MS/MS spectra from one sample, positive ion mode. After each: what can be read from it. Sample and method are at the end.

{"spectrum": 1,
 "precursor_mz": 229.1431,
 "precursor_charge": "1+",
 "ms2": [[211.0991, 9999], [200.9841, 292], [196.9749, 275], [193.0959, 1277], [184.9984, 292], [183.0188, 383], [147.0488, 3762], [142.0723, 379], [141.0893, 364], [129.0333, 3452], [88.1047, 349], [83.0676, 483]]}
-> Tentative composition C12H21O4+. A better scan would help confirm this. Some main peaks are unassigned, so the spectrum may be mixed. Retention 5.7 min.

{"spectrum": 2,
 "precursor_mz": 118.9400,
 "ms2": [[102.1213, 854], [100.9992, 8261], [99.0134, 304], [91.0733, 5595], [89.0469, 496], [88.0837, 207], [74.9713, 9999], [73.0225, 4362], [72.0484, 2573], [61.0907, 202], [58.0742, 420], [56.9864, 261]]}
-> Likely inorganic or metal-containing ion. A better scan would help confirm this. Retention 5.9 min.

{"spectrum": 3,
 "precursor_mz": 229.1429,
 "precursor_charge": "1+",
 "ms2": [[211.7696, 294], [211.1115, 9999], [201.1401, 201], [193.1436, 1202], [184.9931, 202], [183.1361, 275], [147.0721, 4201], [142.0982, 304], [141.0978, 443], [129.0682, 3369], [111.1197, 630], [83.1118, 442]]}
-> Tentative composition C12H21O4+. A better scan would help confirm this. Some main peaks are unassigned, so the spectrum may be mixed. Retention 5.9 min.

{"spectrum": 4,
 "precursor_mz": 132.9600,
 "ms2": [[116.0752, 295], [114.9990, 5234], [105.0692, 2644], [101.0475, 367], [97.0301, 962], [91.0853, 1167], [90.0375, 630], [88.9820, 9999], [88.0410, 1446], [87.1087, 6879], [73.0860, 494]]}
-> Likely inorganic or metal-containing ion. A better scan would help confirm this. Retention 5.7 min.

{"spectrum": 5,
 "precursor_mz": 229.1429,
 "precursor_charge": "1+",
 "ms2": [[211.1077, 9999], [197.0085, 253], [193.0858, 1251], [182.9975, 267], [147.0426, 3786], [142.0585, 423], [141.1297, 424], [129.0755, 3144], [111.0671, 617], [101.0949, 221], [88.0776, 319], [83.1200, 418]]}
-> Tentative composition C12H21O4+. A better scan would help confirm this. Some main peaks are unassigned, so the spectrum may be mixed. Retention 5.7 min.

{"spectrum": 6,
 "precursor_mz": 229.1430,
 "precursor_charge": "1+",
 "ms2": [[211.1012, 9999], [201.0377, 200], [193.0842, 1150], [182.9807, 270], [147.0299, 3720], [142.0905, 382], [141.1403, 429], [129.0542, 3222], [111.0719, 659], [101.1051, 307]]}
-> Tentative composition C12H21O4+. A better scan would help confirm this. Some main peaks are unassigned, so the spectrum may be mixed. Retention 5.8 min.

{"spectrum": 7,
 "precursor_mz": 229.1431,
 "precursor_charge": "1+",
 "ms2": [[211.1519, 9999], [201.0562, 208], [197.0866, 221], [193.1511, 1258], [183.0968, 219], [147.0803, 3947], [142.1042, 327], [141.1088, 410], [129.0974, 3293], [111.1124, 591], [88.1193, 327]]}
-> Tentative composition C12H21O4+. A better scan would help confirm this. Some main peaks are unassigned, so the spectrum may be mixed. Retention 5.7 min.

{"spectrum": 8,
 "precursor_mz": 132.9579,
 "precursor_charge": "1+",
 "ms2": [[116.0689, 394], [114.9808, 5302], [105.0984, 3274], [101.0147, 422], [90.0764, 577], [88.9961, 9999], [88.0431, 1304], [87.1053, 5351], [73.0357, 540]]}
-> Likely inorganic or metal-containing ion. A better scan would help confirm this. Retention 5.8 min.

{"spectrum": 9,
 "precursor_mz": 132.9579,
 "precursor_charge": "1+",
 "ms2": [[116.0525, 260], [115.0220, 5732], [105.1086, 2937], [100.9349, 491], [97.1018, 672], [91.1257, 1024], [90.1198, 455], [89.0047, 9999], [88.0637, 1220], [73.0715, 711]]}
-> Likely inorganic or metal-containing ion. A better scan would help confirm this. Retention 5.8 min.

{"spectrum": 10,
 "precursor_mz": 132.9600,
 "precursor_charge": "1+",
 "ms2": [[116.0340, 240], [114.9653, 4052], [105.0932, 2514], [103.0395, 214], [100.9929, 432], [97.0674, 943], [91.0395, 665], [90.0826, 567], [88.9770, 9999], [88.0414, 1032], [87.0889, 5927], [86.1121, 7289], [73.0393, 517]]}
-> Likely inorganic or metal-containing ion. A better scan would help confirm this. Retention 5.7 min.

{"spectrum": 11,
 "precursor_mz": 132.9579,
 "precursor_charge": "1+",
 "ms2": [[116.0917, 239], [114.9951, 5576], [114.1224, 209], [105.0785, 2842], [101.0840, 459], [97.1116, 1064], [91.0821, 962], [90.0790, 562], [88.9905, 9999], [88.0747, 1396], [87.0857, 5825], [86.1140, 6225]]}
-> Likely inorganic or metal-containing ion. A better scan would help confirm this. Retention 5.8 min.

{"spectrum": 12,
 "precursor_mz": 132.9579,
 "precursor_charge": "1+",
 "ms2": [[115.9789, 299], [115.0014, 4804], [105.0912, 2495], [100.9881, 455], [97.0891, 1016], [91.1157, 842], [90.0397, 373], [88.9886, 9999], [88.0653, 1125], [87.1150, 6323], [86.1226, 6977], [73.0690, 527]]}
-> Likely inorganic or metal-containing ion. A better scan would help confirm this. Retention 5.8 min.

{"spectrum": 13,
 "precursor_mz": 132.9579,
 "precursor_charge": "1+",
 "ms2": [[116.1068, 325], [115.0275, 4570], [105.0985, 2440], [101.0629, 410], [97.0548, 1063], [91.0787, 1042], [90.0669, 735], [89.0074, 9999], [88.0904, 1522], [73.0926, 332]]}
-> Likely inorganic or metal-containing ion. A better scan would help confirm this. Retention 5.7 min.

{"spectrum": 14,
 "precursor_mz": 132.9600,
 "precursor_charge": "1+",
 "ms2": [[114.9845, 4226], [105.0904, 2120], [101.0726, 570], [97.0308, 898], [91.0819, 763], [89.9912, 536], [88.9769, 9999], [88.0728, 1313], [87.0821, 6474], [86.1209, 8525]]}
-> Likely inorganic or metal-containing ion. A better scan would help confirm this. Retention 5.7 min.

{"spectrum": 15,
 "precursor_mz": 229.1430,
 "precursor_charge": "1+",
 "ms2": [[211.1349, 9999, "C12H19O3+ (H2O lost)"], [193.0980, 1164], [183.0869, 230], [147.0779, 3491], [142.1298, 248], [141.1270, 489, "C9H17O+ (C3H4O3 lost)"], [129.0605, 3230], [111.1105, 638], [101.1319, 210], [88.0946, 261]]}
-> C12H21O4+; most likely C12H20O4 as [M+H]+. No structure assigned. Retention 5.8 min.

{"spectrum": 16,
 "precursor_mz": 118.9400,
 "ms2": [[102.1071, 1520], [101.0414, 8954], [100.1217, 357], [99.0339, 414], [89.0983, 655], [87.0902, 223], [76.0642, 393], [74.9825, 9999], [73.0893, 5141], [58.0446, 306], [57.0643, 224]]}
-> Likely inorganic or metal-containing ion. A better scan would help confirm this. Retention 5.8 min.

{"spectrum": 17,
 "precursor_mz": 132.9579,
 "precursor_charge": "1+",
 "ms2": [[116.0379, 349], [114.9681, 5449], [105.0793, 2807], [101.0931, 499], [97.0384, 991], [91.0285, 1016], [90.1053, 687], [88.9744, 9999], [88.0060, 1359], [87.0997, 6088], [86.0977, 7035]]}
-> Likely inorganic or metal-containing ion. A better scan would help confirm this. Retention 5.8 min.

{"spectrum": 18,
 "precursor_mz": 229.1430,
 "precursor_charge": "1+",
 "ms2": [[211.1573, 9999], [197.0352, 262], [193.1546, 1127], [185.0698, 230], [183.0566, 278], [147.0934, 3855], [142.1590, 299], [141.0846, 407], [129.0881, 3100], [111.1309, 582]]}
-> Tentative composition C12H21O4+. A better scan would help confirm this. Some main peaks are unassigned, so the spectrum may be mixed. Retention 5.8 min.

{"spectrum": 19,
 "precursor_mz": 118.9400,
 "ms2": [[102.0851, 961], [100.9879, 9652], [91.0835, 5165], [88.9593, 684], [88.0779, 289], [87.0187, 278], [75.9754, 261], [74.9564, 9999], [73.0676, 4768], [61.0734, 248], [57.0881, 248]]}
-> Likely inorganic or metal-containing ion. A better scan would help confirm this. Retention 5.8 min.

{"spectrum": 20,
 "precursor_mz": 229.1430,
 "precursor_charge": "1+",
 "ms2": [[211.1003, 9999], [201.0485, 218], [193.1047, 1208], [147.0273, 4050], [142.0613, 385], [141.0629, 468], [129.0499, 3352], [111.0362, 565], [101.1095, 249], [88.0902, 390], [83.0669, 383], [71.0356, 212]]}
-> Tentative composition C12H21O4+. A better scan would help confirm this. Some main peaks are unassigned, so the spectrum may be mixed. Retention 5.7 min.

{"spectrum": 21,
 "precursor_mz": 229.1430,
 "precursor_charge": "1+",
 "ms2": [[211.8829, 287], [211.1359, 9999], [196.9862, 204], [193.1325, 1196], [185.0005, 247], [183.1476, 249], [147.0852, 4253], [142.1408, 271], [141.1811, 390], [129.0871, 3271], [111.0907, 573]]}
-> Tentative composition C12H21O4+. Retention 5.8 min.

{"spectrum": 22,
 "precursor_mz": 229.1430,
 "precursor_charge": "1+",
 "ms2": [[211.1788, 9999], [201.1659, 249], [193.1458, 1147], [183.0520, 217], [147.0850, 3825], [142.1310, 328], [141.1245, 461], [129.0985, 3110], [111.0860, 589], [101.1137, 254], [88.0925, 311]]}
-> Tentative composition C12H21O4+. A better scan would help confirm this. Some main peaks are unassigned, so the spectrum may be mixed. Retention 5.8 min.

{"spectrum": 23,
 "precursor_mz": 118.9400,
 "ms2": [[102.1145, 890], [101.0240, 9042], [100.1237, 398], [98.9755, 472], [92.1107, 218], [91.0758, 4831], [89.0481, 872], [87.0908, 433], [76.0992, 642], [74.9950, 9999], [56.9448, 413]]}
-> Likely inorganic or metal-containing ion. A better scan would help confirm this. Retention 5.9 min.

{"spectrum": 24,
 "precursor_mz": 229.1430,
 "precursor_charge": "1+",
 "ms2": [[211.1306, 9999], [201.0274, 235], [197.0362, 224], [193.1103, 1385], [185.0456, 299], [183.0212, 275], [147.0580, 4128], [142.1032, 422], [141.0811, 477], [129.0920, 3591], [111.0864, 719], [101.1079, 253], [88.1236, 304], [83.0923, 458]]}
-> Tentative composition C12H21O4+. A better scan would help confirm this. Retention 5.7 min.

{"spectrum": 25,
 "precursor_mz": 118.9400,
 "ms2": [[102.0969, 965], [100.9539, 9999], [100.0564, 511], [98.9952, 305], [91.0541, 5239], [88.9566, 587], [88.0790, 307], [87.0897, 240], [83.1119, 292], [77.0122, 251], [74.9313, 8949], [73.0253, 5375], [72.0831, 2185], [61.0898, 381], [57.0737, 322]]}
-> Likely inorganic or metal-containing ion. A better scan would help confirm this. Retention 5.8 min.

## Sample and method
Sample origin: Homo sapiens
Mass spectrometer: LTQ Orbitrap Velos (Thermo Scientific)
Study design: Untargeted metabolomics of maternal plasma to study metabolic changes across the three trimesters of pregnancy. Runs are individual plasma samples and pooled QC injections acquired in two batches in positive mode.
This injection: material: maternal plasma
Data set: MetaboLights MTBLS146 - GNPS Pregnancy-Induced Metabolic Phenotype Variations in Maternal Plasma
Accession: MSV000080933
